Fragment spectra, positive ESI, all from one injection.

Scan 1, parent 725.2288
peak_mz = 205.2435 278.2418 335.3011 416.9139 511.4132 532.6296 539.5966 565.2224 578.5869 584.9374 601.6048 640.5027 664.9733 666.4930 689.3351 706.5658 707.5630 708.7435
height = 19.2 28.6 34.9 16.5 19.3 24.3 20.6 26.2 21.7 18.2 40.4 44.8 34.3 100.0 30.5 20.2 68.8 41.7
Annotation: Ion formula probably C33H41O18+. A better scan would help confirm this. Much of the strong signal is not assigned to this ion. Observed at 21.5 min.

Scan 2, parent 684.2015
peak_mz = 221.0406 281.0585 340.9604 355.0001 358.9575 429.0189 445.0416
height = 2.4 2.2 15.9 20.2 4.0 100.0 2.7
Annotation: Reads as siloxane background ion. A better scan would help confirm this. Observed at 21.6 min.

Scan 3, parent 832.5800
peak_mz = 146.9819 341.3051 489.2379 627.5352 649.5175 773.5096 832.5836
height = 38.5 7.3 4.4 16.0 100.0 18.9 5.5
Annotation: Tentatively the lipid PC 38:4 (C46H84NO8P, [M+Na]+). Observed at 20.6 min.
Assigned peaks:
  m/z 146.9819 C2H5NaO4P+
  m/z 341.3051 C21H41O3+
  m/z 489.2379 C25H39NaO6P+
  m/z 773.5096 C43H75NaO8P+ (C3H9N lost)
  m/z 832.5836 C46H84NNaO8P+ precursor

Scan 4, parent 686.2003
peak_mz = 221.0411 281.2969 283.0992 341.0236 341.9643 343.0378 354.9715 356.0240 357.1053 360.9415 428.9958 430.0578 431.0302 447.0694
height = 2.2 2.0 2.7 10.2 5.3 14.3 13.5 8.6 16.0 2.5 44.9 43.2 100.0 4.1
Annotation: Reads as siloxane background ion. A better scan would help confirm this. Observed at 21.7 min.

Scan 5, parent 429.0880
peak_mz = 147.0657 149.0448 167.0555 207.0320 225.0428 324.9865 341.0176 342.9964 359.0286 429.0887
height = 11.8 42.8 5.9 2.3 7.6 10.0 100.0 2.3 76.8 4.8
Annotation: Reads as siloxane background ion. Observed at 21.6 min.

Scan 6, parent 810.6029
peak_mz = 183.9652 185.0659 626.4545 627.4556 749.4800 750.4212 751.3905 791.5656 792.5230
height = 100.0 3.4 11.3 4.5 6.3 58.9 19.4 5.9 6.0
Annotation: Ion formula probably C46H85NO8P+. Observed at 21.1 min.

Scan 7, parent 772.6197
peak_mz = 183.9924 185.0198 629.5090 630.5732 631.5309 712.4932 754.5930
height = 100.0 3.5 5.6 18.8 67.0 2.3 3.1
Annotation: Ion formula probably C44H87NO7P+. Observed at 21.6 min.
Assigned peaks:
  m/z 183.9924 C7H5O4P+•

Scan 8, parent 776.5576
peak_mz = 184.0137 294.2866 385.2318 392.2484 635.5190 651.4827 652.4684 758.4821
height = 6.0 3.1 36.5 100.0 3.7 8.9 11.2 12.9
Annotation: Composition C45H79NO7P+; not identified further. A better scan would help confirm this. Observed at 21.4 min.
Assigned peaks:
  m/z 652.4684 C37H67NO6P+

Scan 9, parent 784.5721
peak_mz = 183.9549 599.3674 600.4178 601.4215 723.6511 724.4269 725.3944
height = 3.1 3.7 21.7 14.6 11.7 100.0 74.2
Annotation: Composition C42H82NNaO8P+; not identified further. The selected precursor is its M+2 isotope peak. Observed at 20.4 min.

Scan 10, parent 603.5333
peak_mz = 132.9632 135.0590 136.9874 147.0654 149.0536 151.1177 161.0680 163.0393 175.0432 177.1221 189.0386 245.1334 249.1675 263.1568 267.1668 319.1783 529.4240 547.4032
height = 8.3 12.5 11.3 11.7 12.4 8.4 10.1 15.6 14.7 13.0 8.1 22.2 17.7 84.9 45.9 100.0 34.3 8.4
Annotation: Ion formula probably C39H71O4+. Much of the strong signal is not assigned to this ion. Observed at 21.2 min.

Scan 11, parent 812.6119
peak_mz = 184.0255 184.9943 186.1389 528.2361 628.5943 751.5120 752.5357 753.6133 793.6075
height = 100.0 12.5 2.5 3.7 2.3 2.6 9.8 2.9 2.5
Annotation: Composition C46H87NO8P+; not identified further. A better scan would help confirm this. Observed at 21.1 min.

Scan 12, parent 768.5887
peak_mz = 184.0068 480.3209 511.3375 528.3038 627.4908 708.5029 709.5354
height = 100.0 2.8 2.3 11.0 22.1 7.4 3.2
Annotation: Ion formula probably C44H83NO7P+. A better scan would help confirm this. Observed at 20.4 min.

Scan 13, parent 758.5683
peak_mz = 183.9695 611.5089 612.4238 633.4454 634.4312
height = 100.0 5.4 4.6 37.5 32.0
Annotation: Ion formula probably C42H81NO8P+. A better scan would help confirm this. Much of the strong signal is not assigned to this ion. Observed at 20.0 min.

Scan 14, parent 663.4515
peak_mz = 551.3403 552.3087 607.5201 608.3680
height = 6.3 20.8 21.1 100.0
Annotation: Composition C42H64O4P+; not identified further. A better scan would help confirm this. Much of the strong signal is not assigned to this ion. Observed at 21.0 min.

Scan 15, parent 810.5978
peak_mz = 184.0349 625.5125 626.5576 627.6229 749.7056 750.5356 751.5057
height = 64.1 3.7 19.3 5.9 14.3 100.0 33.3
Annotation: Ion formula probably C46H85NO8P+. Much of the strong signal is not assigned to this ion. Observed at 20.8 min.

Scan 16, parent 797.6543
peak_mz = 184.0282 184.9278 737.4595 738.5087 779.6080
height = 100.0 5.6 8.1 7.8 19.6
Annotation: Tentatively the lipid SM 41:3;O2 (C46H89N2O6P, [M+H]+). A better scan would help confirm this. Observed at 21.5 min.
Assigned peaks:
  m/z 184.0282 C8H9O3P+•

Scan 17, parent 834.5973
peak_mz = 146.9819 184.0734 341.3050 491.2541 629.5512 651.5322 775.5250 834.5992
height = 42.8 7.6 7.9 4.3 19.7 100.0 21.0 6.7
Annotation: Ion formula probably C46H86NNaO8P+. Observed at 21.8 min.
Assigned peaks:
  m/z 146.9819 C2H5NaO4P+
  m/z 341.3050 C21H41O3+
  m/z 491.2541 C25H41NaO6P+
  m/z 629.5512 C41H73O4+
  m/z 775.5250 C43H77NaO8P+ (C3H9N lost)
  m/z 834.5992 C46H86NNaO8P+ precursor

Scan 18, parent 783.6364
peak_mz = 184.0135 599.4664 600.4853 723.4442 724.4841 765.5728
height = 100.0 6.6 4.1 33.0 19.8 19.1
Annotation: Likely formula C45H87N2O6P ([M+H]+, ion C45H88N2O6P+). A better scan would help confirm this. Observed at 20.6 min.

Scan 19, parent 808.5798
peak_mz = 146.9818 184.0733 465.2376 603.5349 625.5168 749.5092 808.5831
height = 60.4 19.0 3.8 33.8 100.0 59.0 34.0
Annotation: Ion formula probably C44H84NNaO8P+. Observed at 21.0 min.
Assigned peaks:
  m/z 146.9818 C2H5NaO4P+
  m/z 749.5092 C41H75NaO8P+ (C3H9N lost)
  m/z 808.5831 C44H84NNaO8P+ precursor

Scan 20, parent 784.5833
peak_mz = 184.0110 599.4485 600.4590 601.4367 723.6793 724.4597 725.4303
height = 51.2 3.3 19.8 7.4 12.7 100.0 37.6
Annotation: Ion formula probably C44H83NO8P+. Much of the strong signal is not assigned to this ion. Observed at 20.2 min.

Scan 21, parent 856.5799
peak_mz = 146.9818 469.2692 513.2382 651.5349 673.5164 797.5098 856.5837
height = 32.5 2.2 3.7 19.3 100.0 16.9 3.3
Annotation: Tentatively the lipid PC 40:6 (C48H84NO8P, [M+Na]+). Observed at 20.1 min.
Assigned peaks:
  m/z 146.9818 C2H5NaO4P+
  m/z 797.5098 C45H75NaO8P+ (C3H9N lost)
  m/z 856.5837 C48H84NNaO8P+ precursor

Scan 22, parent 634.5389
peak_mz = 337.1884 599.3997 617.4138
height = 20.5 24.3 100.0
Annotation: Ion formula probably C39H72NO5+. A better scan would help confirm this. Much of the strong signal is not assigned to this ion. Observed at 21.3 min.

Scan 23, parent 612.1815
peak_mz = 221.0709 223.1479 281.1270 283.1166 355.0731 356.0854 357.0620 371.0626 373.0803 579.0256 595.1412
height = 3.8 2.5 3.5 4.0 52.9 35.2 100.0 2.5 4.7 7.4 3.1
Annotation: Candidate ion formulas, none certain: C29H30N3O12+ 0.13. Observed at 20.2 min.

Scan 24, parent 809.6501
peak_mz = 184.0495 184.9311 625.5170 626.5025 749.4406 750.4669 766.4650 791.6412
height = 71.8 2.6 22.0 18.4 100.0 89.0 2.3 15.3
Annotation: Ion formula probably C47H90N2O6P+. A better scan would help confirm this. Much of the strong signal is not assigned to this ion. Observed at 21.2 min.

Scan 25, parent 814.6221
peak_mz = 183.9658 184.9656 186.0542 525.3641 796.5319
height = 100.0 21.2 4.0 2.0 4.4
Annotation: Ion formula probably C46H87NO8P+. The selected precursor is its M+2 isotope peak. Observed at 21.6 min.

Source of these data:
Organism or sample type: Homo sapiens
MS platform: LTQ Velos ETD
Study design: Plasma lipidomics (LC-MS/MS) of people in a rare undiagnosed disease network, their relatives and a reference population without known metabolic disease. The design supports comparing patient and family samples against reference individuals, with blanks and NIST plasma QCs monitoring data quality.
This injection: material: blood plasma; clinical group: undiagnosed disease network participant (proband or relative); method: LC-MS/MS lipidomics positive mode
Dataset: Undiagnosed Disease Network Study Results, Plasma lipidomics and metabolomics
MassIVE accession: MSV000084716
